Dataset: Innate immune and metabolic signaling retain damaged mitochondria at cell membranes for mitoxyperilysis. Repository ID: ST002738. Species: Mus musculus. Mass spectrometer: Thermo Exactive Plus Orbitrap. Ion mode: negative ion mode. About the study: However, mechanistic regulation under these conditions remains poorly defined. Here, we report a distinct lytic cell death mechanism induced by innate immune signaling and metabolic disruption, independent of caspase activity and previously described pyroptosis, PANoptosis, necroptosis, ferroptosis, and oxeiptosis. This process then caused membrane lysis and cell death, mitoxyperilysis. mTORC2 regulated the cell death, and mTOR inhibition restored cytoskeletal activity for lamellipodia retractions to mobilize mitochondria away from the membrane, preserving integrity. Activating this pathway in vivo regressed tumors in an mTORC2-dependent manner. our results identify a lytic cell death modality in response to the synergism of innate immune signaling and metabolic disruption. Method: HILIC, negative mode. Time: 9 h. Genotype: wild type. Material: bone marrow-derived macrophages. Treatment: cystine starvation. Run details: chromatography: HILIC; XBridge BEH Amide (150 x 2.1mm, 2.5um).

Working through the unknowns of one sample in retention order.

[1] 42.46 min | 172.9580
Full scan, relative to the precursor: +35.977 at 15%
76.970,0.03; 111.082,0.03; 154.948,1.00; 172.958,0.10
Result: Reads as inorganic or metal-containing ion. (p = 0.65)

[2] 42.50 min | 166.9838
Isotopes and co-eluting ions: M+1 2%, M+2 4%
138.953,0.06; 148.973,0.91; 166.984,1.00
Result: Reads as iron adduct ion (FeC3H11O2S-). (p = 0.82)

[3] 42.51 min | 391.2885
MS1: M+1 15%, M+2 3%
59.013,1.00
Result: By mass alone: 59.013 C2H3O2-. Formula candidates: C21H43O4S- (63% of fragment height). If right, neutral C21H44O4S, [M-H]-.

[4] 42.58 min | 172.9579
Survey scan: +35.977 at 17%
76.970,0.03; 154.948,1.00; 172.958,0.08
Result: Reads as inorganic or metal-containing ion. (p = 0.80)

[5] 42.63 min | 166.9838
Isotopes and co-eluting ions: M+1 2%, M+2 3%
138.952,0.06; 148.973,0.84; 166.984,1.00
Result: Reads as iron adduct ion (FeC3H11O2S-). (p = 0.82)

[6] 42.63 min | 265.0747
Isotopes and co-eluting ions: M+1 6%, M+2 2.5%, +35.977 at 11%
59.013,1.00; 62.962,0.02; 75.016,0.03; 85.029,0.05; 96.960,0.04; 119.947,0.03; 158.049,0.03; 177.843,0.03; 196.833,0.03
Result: Formula candidates: C10H17O6S- (59% of fragment height). If right, neutral C10H18O6S, [M-H]-. Under C10H17O6S-: assigned ions: 85.029 C4H5O2-, 59.013 C2H3O2-.

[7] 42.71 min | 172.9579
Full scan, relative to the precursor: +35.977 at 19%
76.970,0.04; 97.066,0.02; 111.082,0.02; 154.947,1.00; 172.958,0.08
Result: Reads as inorganic or metal-containing ion. (p = 0.80)

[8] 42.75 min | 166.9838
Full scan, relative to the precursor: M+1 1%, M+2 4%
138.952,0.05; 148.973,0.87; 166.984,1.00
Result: Reads as iron adduct ion (FeC3H11O2S-). (p = 0.82)

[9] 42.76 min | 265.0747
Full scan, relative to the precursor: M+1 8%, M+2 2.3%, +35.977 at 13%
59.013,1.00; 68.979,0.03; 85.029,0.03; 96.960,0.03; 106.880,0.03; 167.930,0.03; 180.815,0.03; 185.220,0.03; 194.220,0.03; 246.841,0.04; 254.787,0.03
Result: By mass alone: 59.013 C2H3O2-. Formula candidates: C10H17O6S- (49% of fragment height); C12H14N2O3P- (43% of fragment height). If right, neutral C10H18O6S, [M-H]-.

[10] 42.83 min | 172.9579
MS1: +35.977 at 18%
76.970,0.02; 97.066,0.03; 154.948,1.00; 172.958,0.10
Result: Reads as inorganic or metal-containing ion. (p = 0.80)

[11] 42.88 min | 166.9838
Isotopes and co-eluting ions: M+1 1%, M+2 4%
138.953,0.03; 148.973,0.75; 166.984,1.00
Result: Reads as iron adduct ion (FeC3H11O2S-). (p = 0.82)

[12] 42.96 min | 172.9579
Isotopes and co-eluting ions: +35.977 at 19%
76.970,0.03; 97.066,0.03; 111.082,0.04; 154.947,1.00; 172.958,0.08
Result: Reads as inorganic or metal-containing ion. (p = 0.80)

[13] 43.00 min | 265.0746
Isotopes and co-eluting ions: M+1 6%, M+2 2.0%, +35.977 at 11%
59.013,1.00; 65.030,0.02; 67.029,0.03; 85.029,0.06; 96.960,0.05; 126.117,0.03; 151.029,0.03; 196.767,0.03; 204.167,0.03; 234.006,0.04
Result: By mass alone: 85.029 C4H5O2-, 59.013 C2H3O2-. Formula candidates: C10H17O6S- (55% of fragment height).

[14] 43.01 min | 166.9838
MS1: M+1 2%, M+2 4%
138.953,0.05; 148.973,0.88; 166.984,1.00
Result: Reads as iron adduct ion (FeC3H11O2S-). A better scan would help confirm this. (p = 0.80)

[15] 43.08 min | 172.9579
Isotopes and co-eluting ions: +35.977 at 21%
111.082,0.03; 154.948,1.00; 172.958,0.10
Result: Reads as inorganic or metal-containing ion. (p = 0.80)

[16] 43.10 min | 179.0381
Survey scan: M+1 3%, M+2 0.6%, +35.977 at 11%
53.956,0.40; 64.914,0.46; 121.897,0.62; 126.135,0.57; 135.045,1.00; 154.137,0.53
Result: Tentative composition C6H11O4S-. A better scan would help confirm this.

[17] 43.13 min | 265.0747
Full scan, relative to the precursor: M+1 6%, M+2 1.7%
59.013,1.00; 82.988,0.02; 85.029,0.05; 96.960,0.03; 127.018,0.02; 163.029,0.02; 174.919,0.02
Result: By mass alone: 59.013 C2H3O2-. Formula candidates: C10H17O6S- (66% of fragment height).

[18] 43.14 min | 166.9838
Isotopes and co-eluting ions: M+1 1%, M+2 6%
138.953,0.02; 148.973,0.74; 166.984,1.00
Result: Reads as iron adduct ion (FeC3H11O2S-). (p = 0.82)

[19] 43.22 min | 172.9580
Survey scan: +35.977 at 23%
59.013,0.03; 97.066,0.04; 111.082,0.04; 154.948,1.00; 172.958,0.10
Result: Reads as inorganic or metal-containing ion. (p = 0.80)

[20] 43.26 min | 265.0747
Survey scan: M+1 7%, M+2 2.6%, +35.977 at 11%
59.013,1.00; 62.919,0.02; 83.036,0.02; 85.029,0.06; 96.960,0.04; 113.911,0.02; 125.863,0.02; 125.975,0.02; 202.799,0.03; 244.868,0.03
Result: By mass alone: 85.029 C4H5O2-, 59.013 C2H3O2-. Formula candidates: C10H17O6S- (56% of fragment height).

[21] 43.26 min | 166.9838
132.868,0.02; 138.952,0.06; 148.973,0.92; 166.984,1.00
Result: Reads as iron adduct ion (FeC3H11O2S-). (p = 0.82)

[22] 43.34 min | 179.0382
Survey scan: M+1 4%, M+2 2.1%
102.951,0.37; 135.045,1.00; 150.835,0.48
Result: Tentative composition C6H11O4S-. A better scan would help confirm this.

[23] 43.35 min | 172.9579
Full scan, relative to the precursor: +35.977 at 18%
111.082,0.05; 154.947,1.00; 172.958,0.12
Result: Reads as inorganic or metal-containing ion. (p = 0.80)

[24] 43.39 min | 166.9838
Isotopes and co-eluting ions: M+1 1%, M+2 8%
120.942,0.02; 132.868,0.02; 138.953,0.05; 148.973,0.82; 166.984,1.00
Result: Reads as iron adduct ion (FeC3H11O2S-). (p = 0.82)

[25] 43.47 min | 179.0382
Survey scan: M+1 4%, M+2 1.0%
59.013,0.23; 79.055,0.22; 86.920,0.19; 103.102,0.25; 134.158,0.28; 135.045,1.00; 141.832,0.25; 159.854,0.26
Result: Tentative composition C6H11O4S-. A better scan would help confirm this.

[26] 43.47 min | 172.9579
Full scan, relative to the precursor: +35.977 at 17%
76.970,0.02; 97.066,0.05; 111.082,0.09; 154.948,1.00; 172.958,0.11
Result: Reads as inorganic or metal-containing ion. (p = 0.80)

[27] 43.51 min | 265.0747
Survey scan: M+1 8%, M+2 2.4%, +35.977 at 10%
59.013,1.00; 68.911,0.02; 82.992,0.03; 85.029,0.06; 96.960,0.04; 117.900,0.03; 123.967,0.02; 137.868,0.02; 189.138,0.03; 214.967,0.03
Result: By mass alone: 85.029 C4H5O2-, 59.013 C2H3O2-. Formula candidates: C10H17O6S- (56% of fragment height).

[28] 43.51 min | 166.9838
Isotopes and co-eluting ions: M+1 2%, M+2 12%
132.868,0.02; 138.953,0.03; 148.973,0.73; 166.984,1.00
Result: Precursor loses H2O to 148.973. Formula candidates: C4H7O3S2- (73% of fragment height). If right, neutral C4H8O3S2, [M-H]-.

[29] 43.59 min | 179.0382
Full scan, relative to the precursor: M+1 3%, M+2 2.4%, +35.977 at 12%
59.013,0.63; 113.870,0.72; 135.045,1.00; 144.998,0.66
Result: Tentative composition C6H11O4S-.
